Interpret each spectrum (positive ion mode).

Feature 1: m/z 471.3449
{[81.0705, 56%] = C6H9+; [89.0602, 100%]; [93.0703, 51%] = C7H9+; [95.0860, 69%] = C7H11+; [107.0859, 61%] = C8H11+; [109.1015, 66%] = C8H13+; [133.0859, 53%]; [137.1326, 53%] = C10H17+; [453.3370, 100%] = C30H45O3+; [471.3484, 76%] = C30H47O4+ precursor}
Likely formula C30H46O4 ([M+H]+, ion C30H47O4+). Retention 305 s.

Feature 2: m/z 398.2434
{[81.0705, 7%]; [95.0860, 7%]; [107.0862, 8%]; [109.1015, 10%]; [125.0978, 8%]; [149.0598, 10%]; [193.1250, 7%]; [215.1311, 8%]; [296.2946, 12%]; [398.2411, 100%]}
Tentative composition C21H33N3NaO3+. This ion alone may not settle the call. Retention 285 s.

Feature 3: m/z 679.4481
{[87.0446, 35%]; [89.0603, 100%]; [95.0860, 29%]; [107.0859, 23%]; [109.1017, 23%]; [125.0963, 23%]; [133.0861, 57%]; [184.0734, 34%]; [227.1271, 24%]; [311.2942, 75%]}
Fragments with one fitting formula: 133.0861 C6H13O3+, 109.1017 C8H13+, 107.0859 C8H11+, 95.0860 C7H11+, 89.0603 C4H9O2+, 87.0446 C4H7O2+. Commonly read as 133.0861 (polyethylene glycol unit), 89.0603 (polyethylene glycol unit), though other structures fit. Retention 307 s.

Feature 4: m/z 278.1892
{[81.0704, 27%] = C6H9+; [91.0548, 34%] = C7H7+; [95.0860, 32%] = C7H11+; [105.0702, 36%] = C8H9+; [107.0859, 23%] = C8H11+; [117.0702, 23%] = C9H9+; [121.1015, 25%]; [149.0234, 44%]; [233.1328, 36%] = C18H17+; [278.1903, 100%] = C20H24N+ precursor}
Composition C20H24N+; not identified further. Retention 281 s.

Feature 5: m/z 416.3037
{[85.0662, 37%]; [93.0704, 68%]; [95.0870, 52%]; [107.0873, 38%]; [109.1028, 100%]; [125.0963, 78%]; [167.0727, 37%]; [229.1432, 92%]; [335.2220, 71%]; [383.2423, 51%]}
Fragments with one fitting formula: 93.0704 C7H9+. Retention 278 s.

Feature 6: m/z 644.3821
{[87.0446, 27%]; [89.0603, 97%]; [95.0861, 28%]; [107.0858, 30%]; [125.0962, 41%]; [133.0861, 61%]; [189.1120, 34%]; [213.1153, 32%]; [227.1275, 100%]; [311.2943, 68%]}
Fragments with one fitting formula: 133.0861 C6H13O3+, 107.0858 C8H11+, 95.0861 C7H11+, 89.0603 C4H9O2+, 87.0446 C4H7O2+. Commonly read as 133.0861 (polyethylene glycol unit), 89.0603 (polyethylene glycol unit), though other structures fit. Ranked ion formulas (unconfirmed): C36H54NO9+, score 0.09. Retention 300 s.

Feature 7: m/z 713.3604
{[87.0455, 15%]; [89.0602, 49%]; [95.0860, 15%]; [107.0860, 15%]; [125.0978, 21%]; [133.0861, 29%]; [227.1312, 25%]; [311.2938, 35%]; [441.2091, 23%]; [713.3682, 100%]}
Fragments with one fitting formula: 133.0861 C6H13O3+, 107.0860 C8H11+, 95.0860 C7H11+, 89.0602 C4H9O2+. Commonly read as 133.0861 (polyethylene glycol unit), 89.0602 (polyethylene glycol unit), though other structures fit. Retention 301 s.

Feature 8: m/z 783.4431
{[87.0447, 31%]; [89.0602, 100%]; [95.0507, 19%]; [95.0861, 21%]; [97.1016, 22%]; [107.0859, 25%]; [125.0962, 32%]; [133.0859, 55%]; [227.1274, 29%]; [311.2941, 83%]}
Fragments with one fitting formula: 107.0859 C8H11+, 97.1016 C7H13+, 95.0861 C7H11+, 89.0602 C4H9O2+, 87.0447 C4H7O2+. Commonly read as 89.0602 (polyethylene glycol unit), though other structures fit. Retention 304 s.

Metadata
Source given for the study: environmental samples
Mass spectrometer: Q-Exactive
Preparation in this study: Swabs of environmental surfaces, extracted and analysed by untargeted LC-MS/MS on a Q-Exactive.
Run details: material: environmental swab; setting: human habitat
Data set: MS Human Habitat Group 2
